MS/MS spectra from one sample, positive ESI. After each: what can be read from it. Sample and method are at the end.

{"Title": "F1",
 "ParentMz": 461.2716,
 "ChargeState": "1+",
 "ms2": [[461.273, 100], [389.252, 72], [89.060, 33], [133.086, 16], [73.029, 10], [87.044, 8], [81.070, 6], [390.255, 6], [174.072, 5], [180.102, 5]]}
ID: C21H42NaO9+; most likely C21H42O9 as [M+Na]+. No structure assigned. This ion alone may not settle the call. RT = 4.3 min.
Peak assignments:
73.029: C3H5O2+
81.070: C6H9+
87.044: C4H7O2+
89.060: C4H9O2+
461.273: precursor

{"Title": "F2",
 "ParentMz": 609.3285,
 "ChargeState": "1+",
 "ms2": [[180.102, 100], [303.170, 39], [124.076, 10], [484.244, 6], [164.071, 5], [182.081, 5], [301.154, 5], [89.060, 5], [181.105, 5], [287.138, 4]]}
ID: C33H45N4O7+; most likely C33H44N4O7 as [M+H]+. No structure assigned. Likely class: Tetrapyrroles and derivatives. RT = 4.3 min.
Chance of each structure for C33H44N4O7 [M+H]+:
CCC1=C(C)C(Cc2[nH]c(Cc3[nH]c(CC4NC(=O)C(C)=C4CCO)c(C)c3CCC(=O)O)c(CCC(=O)O)c2C)NC1=O (0.30)
CC=C1C(=O)NC(Cc2[nH]c(Cc3[nH]c(=CC4NC(=O)C(C)C4CC)c(=CO)c3CCC(=O)O)c(CCC(=O)O)c2C)C1C (0.04)
CCC1C(=O)NC(Cc2[nH]c(Cc3[nH]c(C=C4NC(=O)C(C)C4CC)c(C)c3CCC(=O)O)c(CCC(=O)O)c2C)C1=CO (0.04)
other (0.62)
Peak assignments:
124.076: C7H10NO+
164.071: C9H10NO2+
180.102: C10H14NO2+
182.081: C9H12NO3+
287.138: C16H19N2O3+
301.154: C17H21N2O3+
303.170: C17H23N2O3+
484.244: C26H34N3O6+

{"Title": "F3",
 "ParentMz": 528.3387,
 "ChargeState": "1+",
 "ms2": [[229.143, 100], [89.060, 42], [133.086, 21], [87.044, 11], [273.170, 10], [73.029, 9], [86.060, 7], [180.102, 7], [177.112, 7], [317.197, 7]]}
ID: C24H50NO11+; most likely C24H46O11 as [M+NH4]+. No structure assigned. RT = 4.3 min.
Chance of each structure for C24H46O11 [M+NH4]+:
O=C(O)CCCCCCCCC(=O)OCCOCCOCCOCCOCCOCCOCCO (in silico) (0.10)
O=C(CCCCCCCCC(=O)OCCOCCOCCOCCO)OCCOCCOCCO (in silico) (0.04)
other (0.86)
Peak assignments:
73.029: C3H5O2+
87.044: C4H7O2+
89.060: C4H9O2+
177.112: C8H17O4+
180.102: C10H14NO2+
229.143: C12H21O4+
273.170: C14H25O5+

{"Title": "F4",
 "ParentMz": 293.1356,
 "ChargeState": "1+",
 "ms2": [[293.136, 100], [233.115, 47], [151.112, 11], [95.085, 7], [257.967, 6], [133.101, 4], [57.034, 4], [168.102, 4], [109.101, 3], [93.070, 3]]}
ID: Ion formula probably C14H22NaO5+. RT = 4.3 min.
Peak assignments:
57.034: C3H5O+
93.070: C7H9+
95.085: C7H11+
109.101: C8H13+
151.112: C10H15O+
233.115: C12H18NaO3+ loss of C2H4O2
293.136: precursor

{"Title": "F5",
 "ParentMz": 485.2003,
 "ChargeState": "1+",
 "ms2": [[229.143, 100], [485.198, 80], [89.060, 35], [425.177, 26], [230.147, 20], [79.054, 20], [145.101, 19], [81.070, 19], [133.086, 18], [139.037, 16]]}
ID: Small ions: 145.101 C11H13+, 89.060 C4H9O2+, 81.070 C6H9+, 79.054 C6H7+. Often a marker: 89.060 (polyethylene glycol unit); isomers are possible. Candidate ion formulas, none certain: C21H34NaO11+ 0.09. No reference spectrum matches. RT = 4.2 min

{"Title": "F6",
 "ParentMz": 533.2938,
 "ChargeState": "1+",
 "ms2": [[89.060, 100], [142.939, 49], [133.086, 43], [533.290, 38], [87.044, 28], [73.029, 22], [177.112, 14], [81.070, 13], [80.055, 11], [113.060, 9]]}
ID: C24H46NaO11+; most likely C24H46O11 as [M+Na]+. No structure assigned. This ion alone may not settle the call. RT = 4.3 min.
Peak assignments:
73.029: C3H5O2+
81.070: C6H9+
87.044: C4H7O2+
89.060: C4H9O2+
113.060: C6H9O2+
177.112: C8H17O4+
533.290: precursor

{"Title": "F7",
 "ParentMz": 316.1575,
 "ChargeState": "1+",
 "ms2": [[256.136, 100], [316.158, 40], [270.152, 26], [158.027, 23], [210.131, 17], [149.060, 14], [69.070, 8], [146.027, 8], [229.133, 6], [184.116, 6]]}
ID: Mass differences fit CH2O2 to 270.152, C2H4O2 to 256.136. Candidate ion formulas, none certain: C15H26NO4S+ 0.87. Top candidate: [M+H]+ of C15H25NO4S. If C15H26NO4S+: fragment formulas: 270.152 C14H24NO2S+, 256.136 C13H22NO2S+, 210.131 C12H20NS+, 184.116 C10H18NS+, 158.027 C6H8NO2S+, 149.060 C9H9O2+, 146.027 C5H8NO2S+, 69.070 C5H9+. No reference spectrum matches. RT = 4.2 min

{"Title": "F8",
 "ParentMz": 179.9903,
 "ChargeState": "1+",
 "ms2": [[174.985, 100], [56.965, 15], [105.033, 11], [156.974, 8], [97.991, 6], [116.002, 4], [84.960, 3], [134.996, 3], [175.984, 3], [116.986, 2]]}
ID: Probably not a sample metabolite as such: calcium adduct ion, CaC5H6N3S+. RT = 4.2 min

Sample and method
Organism: Homo sapiens
MS platform: Q Exactive
Study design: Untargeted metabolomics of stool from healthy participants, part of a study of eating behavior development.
Material: stool
Method: C18 RP-UHPLC, Q Exactive, positive mode
Clinical group: healthy
Extract: ethanol-water (9:1)
Title: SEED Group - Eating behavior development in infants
